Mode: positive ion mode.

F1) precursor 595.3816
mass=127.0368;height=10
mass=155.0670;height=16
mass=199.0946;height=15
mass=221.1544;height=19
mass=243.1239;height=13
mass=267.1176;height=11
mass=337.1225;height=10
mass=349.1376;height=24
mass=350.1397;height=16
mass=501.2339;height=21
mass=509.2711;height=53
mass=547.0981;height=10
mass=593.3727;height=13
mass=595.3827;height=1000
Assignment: Tentative composition C31H56NaO9+. RT 479 s.

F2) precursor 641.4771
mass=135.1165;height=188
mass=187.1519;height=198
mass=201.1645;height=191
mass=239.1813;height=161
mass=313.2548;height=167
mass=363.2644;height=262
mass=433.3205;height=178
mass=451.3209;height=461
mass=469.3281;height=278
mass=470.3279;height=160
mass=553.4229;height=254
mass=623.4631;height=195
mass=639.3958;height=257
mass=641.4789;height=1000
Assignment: Ion formula C40H65O6+; adduct and structure open. RT 571 s.

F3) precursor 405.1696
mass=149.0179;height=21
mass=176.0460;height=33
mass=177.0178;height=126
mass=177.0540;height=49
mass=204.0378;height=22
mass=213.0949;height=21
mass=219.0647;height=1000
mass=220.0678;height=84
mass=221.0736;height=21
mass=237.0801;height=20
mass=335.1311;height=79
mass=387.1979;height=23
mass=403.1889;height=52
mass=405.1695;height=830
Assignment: Tentative composition C25H25O5+. A better scan would help confirm this. Estimated probability 0.82. RT 553 s.
Peaks: 177.0178 C9H5O4+; 177.0540 C10H9O3+; 219.0647 C12H11O4+; 405.1695 precursor

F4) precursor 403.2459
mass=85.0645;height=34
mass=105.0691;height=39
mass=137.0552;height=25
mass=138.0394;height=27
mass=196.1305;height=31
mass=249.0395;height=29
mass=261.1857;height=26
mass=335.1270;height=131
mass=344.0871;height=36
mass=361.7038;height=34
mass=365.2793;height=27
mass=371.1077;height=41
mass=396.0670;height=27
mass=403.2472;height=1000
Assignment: Fragments with one fitting formula: 105.0691 C8H9+, 85.0645 C5H9O+. No confident formula. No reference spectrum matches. RT 542 s.

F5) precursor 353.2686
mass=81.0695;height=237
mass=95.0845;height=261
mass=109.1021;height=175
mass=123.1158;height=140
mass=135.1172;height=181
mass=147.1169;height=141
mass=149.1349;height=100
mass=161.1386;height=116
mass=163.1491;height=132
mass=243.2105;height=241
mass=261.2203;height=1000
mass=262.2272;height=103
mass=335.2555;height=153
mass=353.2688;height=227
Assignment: Tentatively the lipid MG 18:3 (C21H36O4, [M+H]+). A better scan would help confirm this. Estimated probability 0.54. RT 485 s.
Peaks: 81.0695 C6H9+; 95.0845 C7H11+; 123.1158 C9H15+; 135.1172 C10H15+; 147.1169 C11H15+; 243.2105 C18H27+; 261.2203 C18H29O+ (C3H8O3 lost); 353.2688 precursor

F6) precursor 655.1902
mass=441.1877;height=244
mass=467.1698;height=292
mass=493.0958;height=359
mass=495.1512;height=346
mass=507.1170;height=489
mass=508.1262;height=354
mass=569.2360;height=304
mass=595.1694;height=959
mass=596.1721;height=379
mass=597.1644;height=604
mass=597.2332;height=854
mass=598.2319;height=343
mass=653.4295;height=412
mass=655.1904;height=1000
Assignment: Neutral losses: C2H4O2 to 595.1694. No confident formula. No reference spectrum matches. RT 503 s.

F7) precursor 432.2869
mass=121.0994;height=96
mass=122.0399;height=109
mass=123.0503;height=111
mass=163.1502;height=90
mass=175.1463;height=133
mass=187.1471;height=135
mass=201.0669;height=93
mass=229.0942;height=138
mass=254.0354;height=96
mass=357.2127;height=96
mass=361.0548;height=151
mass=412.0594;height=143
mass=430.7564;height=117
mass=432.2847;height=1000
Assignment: Tentative composition C27H39NNaO2+. Another ion of the same compound would help confirm this. RT 543 s.

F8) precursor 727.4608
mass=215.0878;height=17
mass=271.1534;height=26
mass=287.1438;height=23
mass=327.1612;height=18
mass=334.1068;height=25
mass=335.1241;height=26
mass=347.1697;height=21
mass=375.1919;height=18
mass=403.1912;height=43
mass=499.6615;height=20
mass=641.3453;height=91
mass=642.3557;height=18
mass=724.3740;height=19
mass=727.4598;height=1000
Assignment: Tentative composition C39H67O12+. A better scan would help confirm this. RT 478 s.

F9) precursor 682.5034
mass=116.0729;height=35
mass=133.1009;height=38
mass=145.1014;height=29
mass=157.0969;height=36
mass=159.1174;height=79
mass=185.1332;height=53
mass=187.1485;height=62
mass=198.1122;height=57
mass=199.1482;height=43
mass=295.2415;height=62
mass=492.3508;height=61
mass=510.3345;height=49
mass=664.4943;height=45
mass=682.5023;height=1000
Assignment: Tentative composition C42H68NO6+. RT 571 s.

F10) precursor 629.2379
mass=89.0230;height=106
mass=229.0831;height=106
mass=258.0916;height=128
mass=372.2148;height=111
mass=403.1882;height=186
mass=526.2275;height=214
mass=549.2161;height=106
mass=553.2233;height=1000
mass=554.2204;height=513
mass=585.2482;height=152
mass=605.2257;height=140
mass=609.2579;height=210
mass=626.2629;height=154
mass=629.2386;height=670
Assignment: Tentative composition C35H34N4NaO6+. A better scan would help confirm this. Estimated probability 0.77. RT 533 s.
Peaks: 89.0230 C3H5O3+; 229.0831 C12H14NaO3+; 258.0916 C18H12NO+; 553.2233 C35H29N4O3+ (H5NaO3 lost); 585.2482 C34H34N4NaO4+ (CO2 lost); 629.2386 precursor

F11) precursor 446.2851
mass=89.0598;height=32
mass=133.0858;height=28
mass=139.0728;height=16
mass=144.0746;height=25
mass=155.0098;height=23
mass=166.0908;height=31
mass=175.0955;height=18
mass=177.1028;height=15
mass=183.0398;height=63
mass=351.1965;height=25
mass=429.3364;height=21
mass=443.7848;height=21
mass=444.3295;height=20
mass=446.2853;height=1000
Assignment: Fragments with one fitting formula: 133.0858 C6H13O3+, 89.0598 C4H9O2+. No confident formula. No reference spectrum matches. RT 494 s.

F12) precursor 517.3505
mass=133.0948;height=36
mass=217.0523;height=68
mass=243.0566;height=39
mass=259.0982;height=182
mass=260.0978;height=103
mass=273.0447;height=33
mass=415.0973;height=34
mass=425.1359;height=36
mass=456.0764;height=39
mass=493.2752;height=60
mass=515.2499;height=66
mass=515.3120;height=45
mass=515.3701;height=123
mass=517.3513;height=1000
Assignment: Tentative composition C31H49O6+. A better scan would help confirm this. RT 477 s.

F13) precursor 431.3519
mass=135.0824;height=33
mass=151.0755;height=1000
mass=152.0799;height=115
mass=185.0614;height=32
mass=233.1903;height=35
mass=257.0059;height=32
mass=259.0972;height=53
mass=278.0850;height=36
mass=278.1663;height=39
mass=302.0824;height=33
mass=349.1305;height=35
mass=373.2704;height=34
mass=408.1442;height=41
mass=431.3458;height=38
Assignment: Tentative composition C28H47O3+. Estimated probability 0.87. RT 541 s.
Peaks: 151.0755 C9H11O2+

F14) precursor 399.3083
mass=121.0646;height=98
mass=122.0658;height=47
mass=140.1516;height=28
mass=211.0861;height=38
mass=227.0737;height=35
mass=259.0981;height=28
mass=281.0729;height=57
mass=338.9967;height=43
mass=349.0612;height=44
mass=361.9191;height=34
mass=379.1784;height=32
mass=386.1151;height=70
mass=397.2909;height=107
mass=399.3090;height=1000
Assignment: Fragments with one fitting formula: 121.0646 C8H9O+. No confident formula. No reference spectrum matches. RT 510 s.

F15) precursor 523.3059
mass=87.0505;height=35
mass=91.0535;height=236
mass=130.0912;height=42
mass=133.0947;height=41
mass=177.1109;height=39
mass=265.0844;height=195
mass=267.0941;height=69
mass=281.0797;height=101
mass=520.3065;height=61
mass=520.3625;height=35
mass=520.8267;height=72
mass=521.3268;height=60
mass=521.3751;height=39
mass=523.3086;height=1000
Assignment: Fragments with one fitting formula: 91.0535 C7H7+. No confident formula. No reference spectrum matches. RT 546 s.

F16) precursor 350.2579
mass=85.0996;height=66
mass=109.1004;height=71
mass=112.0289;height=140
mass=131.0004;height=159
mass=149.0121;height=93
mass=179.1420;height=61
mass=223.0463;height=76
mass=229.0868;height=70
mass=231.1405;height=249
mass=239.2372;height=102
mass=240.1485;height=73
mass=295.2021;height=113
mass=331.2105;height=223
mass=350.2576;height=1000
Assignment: Fragments with one fitting formula: 109.1004 C8H13+. No confident formula. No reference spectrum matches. RT 555 s.

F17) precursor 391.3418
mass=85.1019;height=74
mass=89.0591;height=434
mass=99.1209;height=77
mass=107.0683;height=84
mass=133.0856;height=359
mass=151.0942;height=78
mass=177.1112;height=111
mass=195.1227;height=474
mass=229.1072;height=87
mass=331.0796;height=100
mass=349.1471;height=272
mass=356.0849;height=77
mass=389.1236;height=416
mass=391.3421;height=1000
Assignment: C22H47O5+; most likely C22H46O5 as [M+H]+. No structure assigned. RT 570 s.

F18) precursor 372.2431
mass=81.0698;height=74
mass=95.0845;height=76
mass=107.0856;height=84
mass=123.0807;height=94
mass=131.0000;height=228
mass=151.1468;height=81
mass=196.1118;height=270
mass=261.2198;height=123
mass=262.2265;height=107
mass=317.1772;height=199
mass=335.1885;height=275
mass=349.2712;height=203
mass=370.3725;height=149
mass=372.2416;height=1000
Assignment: Fragments with one fitting formula: 123.0807 C8H11O+, 107.0856 C8H11+, 81.0698 C6H9+. No confident formula. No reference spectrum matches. RT 492 s.

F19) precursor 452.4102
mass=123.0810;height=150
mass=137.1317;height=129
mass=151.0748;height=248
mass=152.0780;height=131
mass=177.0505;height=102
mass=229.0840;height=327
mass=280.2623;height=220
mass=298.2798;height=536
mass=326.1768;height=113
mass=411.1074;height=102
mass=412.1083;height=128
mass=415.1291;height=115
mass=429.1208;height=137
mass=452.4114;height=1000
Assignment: Tentative composition C28H54NO3+. A better scan would help confirm this. RT 534 s.

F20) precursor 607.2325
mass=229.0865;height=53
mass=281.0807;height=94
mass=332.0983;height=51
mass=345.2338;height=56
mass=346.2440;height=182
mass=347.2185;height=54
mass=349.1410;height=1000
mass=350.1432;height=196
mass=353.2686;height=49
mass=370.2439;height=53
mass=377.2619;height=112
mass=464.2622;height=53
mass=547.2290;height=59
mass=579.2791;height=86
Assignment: Formula candidates: C29H39N2O10S+, score 0.13. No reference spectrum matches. RT 516 s.

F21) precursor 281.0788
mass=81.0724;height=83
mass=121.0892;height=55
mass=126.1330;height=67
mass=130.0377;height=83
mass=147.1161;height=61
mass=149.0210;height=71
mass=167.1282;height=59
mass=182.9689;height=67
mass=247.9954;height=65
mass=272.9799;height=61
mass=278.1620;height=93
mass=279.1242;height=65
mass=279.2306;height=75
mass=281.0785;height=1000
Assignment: Tentative composition C15H14NaO4+. A better scan would help confirm this. RT 489 s.

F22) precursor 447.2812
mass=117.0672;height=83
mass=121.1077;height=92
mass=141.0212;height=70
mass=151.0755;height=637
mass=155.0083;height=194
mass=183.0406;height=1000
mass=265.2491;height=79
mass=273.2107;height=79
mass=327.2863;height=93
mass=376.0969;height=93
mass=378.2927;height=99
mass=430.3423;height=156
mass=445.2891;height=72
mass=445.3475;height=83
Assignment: Fragments with one fitting formula: 151.0755 C9H11O2+. No confident formula. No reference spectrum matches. RT 538 s.

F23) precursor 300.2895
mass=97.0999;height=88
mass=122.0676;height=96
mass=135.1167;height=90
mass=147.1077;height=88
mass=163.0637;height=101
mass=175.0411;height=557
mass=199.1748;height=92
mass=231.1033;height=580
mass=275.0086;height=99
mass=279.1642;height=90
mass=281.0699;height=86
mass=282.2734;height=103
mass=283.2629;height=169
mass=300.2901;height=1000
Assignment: Ion formula C18H38NO2+; adduct and structure open. RT 512 s.

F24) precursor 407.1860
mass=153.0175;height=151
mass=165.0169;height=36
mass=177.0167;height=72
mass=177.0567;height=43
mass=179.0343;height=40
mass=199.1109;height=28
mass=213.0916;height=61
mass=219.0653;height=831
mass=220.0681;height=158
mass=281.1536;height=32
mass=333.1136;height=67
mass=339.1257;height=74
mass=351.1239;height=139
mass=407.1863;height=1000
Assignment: C25H27O5+; most likely C25H26O5 as [M+H]+. No structure assigned. A better scan would help confirm this. Estimated probability 0.72. RT 507 s.
Peaks: 153.0175 C7H5O4+; 179.0343 C9H7O4+; 219.0653 C12H11O4+; 407.1863 precursor
Candidates for C25H26O5 [M+H]+, with the chance of each: CC(C)=CCc1cccc(C2CC(=O)c3c(O)cc4c(c3O2)C=CC(C)(C)O4)c1O, p=22%; COc1cc2c(c(O)c1C(=O)C=Cc1ccc(O)cc1)C=CC(C)(CC=C(C)C)O2, p=5%; CC(C)=CCc1cc(C2CC(=O)c3c(cc4c(c3O)C=CC(C)(C)O4)O2)ccc1O, p=4%; CC(C)=CCc1cc(C2CC(=O)c3c(O)cc4c(c3O2)C=CC(C)(C)O4)ccc1O, p=4%; not listed, p=65%

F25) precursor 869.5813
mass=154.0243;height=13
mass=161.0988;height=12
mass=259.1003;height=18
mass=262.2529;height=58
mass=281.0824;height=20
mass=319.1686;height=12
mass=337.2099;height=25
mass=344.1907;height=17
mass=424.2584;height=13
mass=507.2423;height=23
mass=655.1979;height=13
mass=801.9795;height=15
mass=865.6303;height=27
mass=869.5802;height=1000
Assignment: No confident formula. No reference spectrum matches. RT 494 s.

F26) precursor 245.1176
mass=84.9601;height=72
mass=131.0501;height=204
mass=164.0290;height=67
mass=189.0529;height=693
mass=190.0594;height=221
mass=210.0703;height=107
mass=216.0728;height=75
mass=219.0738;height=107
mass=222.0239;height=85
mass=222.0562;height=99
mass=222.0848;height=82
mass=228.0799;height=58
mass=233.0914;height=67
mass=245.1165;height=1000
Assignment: Ion formula C15H17O3+; adduct and structure open. RT 507 s.

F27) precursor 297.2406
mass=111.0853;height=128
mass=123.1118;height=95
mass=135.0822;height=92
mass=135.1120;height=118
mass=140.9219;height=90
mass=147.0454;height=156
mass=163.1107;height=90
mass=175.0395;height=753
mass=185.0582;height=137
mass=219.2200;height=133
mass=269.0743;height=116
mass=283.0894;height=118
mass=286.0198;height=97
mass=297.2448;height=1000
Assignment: No confident formula. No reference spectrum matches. RT 503 s.

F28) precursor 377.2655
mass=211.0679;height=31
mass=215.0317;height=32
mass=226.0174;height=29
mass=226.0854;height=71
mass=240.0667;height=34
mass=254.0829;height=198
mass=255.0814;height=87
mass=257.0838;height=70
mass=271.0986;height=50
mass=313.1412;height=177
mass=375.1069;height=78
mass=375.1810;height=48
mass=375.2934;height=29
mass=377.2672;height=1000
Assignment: Ion formula C21H38NaO4+; adduct and structure open. Another ion of the same compound would help confirm this. RT 516 s.

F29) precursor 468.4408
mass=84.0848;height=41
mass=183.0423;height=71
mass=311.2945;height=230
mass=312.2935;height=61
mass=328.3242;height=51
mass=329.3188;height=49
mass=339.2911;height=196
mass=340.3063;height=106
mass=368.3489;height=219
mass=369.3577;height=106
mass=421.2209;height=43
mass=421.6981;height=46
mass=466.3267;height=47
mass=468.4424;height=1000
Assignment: Tentative composition C29H58NO3+. RT 545 s.

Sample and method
Species: Citrus sinensis
Mass spectrometer: maXis 4G
Study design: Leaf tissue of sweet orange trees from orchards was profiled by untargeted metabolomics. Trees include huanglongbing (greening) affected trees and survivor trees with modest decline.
Preparation in this study: Leaves extracted with ethanol; LC-MS on a maXis 4G QTOF mass spectrometer.
Extract: ethanol
Material: leaf
Method: maXis 4G LC-MS
Study: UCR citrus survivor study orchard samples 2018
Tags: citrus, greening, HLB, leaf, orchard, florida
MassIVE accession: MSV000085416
